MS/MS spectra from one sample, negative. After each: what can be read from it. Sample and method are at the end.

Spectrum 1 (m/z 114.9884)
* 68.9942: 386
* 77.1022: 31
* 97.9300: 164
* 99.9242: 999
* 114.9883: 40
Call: Likely inorganic or metal-containing ion. A better scan would help confirm this. The spectrum may be mixed. Elutes at 19.6 min. Energy setting: 21.5.

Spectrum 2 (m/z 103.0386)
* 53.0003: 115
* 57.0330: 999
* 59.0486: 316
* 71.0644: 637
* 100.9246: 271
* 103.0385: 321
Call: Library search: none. No confident formula. Precursor loses CO2 to 59.0486, CH2O2 to 57.0330. Elutes at 19.6 min. Energy setting: 21.5.

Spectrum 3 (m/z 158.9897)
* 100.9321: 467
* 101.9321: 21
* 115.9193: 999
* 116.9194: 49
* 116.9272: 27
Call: Likely inorganic or metal-containing ion. The spectrum may be mixed. Elutes at 19.6 min. Energy setting: 21.5.

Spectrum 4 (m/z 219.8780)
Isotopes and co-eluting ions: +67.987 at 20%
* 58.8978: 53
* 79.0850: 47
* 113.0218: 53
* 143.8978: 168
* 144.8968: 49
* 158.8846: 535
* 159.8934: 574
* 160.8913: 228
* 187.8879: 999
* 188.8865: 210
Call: Likely inorganic or metal-containing ion. Elutes at 19.6 min. Energy setting: 21.5.

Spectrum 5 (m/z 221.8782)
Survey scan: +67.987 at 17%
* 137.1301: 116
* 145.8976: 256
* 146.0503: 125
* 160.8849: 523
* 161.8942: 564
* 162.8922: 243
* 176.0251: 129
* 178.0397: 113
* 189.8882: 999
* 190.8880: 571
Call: Likely inorganic or metal-containing ion. Elutes at 19.7 min. Energy setting: 21.5.

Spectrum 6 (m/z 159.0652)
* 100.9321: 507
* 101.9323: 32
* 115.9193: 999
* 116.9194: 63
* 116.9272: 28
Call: Likely inorganic or metal-containing ion. The spectrum may be mixed. Elutes at 19.7 min. Energy setting: 21.5.

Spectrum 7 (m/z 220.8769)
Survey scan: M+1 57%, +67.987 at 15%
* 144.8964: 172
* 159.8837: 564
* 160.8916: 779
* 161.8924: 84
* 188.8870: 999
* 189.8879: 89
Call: Likely inorganic or metal-containing ion. Elutes at 19.7 min. Energy setting: 21.5.

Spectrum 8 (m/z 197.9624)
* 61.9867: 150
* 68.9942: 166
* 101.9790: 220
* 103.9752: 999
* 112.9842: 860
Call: Likely inorganic or metal-containing ion. Elutes at 19.7 min. Energy setting: 21.5.

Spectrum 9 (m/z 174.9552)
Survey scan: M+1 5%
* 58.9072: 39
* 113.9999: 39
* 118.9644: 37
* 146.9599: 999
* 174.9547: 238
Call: Likely inorganic or metal-containing ion. Elutes at 19.7 min. Energy setting: 21.5.

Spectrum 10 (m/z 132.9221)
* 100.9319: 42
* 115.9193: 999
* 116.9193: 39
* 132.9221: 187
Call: Likely inorganic or metal-containing ion. A better scan would help confirm this. Elutes at 19.7 min. Energy setting: 21.5.

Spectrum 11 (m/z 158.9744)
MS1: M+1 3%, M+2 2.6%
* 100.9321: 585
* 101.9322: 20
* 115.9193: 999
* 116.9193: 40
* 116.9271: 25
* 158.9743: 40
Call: Likely inorganic or metal-containing ion. Elutes at 19.7 min. Energy setting: 21.5.

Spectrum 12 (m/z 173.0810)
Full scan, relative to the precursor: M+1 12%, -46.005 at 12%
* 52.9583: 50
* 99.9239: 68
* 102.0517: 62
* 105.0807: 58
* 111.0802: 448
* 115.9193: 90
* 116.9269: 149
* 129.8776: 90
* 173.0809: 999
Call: Likely inorganic or metal-containing ion. A better scan would help confirm this. Elutes at 19.6 min. Energy setting: 21.5.

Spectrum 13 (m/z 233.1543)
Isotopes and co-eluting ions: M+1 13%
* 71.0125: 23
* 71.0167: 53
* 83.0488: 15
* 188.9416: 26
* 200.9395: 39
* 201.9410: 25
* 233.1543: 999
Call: Likely inorganic or metal-containing ion. A better scan would help confirm this. Elutes at 19.6 min. Energy setting: 21.5.

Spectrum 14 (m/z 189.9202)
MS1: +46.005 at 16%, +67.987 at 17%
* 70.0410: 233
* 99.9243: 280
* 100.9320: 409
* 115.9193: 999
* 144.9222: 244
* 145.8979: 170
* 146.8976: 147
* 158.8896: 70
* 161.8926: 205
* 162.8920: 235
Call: Likely inorganic or metal-containing ion. Elutes at 19.6 min. Energy setting: 21.5.

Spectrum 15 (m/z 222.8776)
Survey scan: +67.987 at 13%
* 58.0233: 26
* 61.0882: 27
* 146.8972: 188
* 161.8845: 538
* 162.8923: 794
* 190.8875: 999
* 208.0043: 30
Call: Likely inorganic or metal-containing ion. Elutes at 19.6 min. Energy setting: 21.5.

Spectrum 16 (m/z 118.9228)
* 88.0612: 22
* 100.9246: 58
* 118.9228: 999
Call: Likely inorganic or metal-containing ion. A better scan would help confirm this. The spectrum may be mixed. Elutes at 19.7 min. Energy setting: 21.5.

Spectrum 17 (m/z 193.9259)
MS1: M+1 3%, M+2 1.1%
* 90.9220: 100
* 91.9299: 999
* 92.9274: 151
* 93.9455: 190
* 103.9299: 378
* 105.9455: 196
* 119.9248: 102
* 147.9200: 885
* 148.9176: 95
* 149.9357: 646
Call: Likely inorganic or metal-containing ion. Elutes at 19.6 min. Energy setting: 21.5.

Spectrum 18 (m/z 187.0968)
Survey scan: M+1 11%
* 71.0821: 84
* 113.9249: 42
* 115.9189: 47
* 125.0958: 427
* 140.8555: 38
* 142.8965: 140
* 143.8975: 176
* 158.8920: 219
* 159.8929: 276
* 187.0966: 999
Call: Likely inorganic or metal-containing ion. A better scan would help confirm this. Elutes at 19.6 min. Energy setting: 21.5.

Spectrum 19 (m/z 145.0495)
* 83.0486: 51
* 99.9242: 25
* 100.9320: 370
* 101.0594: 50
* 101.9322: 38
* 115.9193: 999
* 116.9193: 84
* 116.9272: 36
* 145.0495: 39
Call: Likely inorganic or metal-containing ion. The spectrum may be mixed. Elutes at 19.6 min. Energy setting: 21.5.

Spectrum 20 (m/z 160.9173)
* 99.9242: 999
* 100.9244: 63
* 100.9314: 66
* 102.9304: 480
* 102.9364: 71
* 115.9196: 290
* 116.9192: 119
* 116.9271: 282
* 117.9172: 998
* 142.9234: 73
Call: Likely inorganic or metal-containing ion. The spectrum may be mixed. Elutes at 19.7 min. Energy setting: 21.5.

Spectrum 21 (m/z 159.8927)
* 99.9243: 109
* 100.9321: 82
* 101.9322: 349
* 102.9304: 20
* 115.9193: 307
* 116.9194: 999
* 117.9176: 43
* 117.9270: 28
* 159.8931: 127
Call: Likely inorganic or metal-containing ion. The spectrum may be mixed. Elutes at 19.6 min. Energy setting: 21.5.

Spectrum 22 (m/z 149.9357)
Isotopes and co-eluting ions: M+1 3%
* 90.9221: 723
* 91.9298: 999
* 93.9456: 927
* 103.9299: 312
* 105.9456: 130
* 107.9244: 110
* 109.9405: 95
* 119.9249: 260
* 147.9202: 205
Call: Likely inorganic or metal-containing ion. Elutes at 19.7 min. Energy setting: 21.5.

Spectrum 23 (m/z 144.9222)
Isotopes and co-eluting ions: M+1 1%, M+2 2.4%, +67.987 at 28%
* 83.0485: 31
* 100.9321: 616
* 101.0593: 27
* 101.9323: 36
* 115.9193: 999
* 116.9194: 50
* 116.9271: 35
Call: Likely inorganic or metal-containing ion. Elutes at 19.6 min. Energy setting: 21.5.

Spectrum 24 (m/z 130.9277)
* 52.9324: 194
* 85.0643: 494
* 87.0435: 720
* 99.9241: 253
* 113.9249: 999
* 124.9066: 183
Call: Likely inorganic or metal-containing ion. The spectrum may be mixed. Elutes at 19.7 min. Energy setting: 21.5.

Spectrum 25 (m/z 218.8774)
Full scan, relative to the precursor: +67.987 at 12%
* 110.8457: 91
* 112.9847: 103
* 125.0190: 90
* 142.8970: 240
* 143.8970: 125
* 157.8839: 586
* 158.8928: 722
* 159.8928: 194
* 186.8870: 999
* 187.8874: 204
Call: Likely inorganic or metal-containing ion. Elutes at 19.6 min. Energy setting: 21.5.

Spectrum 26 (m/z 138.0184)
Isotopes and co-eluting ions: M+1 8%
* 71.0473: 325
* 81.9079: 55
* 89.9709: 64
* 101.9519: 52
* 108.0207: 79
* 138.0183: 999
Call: Likely inorganic or metal-containing ion. A better scan would help confirm this. Elutes at 19.7 min. Energy setting: 21.5.

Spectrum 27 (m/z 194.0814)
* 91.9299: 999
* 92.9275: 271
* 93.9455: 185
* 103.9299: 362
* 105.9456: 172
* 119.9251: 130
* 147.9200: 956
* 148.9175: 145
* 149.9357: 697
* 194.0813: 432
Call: Likely inorganic or metal-containing ion. The spectrum may be mixed. Elutes at 19.6 min. Energy setting: 21.5.

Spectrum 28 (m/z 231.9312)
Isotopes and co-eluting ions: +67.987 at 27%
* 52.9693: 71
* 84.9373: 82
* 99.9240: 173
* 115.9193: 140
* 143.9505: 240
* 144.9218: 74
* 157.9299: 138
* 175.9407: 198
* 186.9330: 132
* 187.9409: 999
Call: Likely inorganic or metal-containing ion. Elutes at 19.5 min. Energy setting: 21.5.

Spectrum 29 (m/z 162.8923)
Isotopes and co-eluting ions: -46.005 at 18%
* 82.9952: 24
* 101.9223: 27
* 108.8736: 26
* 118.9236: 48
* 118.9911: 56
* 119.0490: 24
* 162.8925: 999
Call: Likely inorganic or metal-containing ion. A better scan would help confirm this. Elutes at 19.6 min. Energy setting: 21.5.

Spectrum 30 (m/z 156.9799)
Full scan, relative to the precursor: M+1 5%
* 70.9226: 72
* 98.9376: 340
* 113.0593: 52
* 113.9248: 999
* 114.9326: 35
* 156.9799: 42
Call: Likely inorganic or metal-containing ion. Elutes at 19.6 min. Energy setting: 21.5.

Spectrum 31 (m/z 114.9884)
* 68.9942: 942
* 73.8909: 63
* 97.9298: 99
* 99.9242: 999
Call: Likely inorganic or metal-containing ion. A better scan would help confirm this. The spectrum may be mixed. Elutes at 19.7 min. Energy setting: 21.5.

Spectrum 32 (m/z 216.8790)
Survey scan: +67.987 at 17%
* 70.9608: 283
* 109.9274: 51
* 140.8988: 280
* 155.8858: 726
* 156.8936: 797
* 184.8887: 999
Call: Likely inorganic or metal-containing ion. Elutes at 19.6 min. Energy setting: 21.5.

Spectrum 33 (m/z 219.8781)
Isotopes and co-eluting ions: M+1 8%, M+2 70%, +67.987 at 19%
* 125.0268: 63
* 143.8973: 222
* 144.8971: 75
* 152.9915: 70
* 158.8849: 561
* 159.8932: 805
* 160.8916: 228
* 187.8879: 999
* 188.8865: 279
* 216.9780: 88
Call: Likely inorganic or metal-containing ion. Elutes at 19.7 min. Energy setting: 21.5.

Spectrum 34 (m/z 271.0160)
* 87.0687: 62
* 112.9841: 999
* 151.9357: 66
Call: Likely inorganic or metal-containing ion. A better scan would help confirm this. Elutes at 19.7 min. Energy setting: 21.5.

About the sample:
Organism or sample type: Solanum lycopersicum
Instrument: Thermo Q Exactive Plus Orbitrap
Preparation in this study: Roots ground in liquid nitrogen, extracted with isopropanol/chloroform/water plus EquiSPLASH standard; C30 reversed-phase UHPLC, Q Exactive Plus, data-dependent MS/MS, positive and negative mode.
Strain: Moneymaker
Extract: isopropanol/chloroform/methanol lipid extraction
Method: C30 reversed phase, negative mode
Treatment: hypoxia (48 h waterlogging)
Material: roots
Data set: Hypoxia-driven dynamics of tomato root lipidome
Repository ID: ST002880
